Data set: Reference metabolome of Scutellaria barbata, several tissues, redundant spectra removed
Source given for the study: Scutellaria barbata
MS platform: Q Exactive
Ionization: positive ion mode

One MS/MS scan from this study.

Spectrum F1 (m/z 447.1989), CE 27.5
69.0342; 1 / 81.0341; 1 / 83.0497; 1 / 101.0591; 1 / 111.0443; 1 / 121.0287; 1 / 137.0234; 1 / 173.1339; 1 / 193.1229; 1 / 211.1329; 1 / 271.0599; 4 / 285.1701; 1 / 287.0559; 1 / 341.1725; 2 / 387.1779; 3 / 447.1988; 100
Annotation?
Tentative composition C22H32NaO8+. Confidence 0.81.
Structure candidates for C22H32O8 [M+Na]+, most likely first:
CC(=O)OC1CC(C)C(C)(C2CC3CC(O)OC3O2)C2CC3CC4(CO4)C12C(O)O3, p=8%
CC(=O)OC1C(C)C(C)(CCC2CCOC2=O)C2CC3CC4(CO4)C2(C(O)O3)C1O, p=7%
not listed, p=85%
Peak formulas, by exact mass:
69.0342 = C4H5O+
81.0341 = C5H5O+
83.0497 = C5H7O+
101.0591 = C5H9O2+
111.0443 = C6H7O2+
121.0287 = C7H5O2+
137.0234 = C7H5O3+
193.1229 = C12H17O2+
211.1329 = C12H19O3+
285.1701 = C15H25O5+
341.1725 = C19H26NaO4+
387.1779 = C20H28NaO6+ (C2H4O2 lost)
447.1988 = precursor
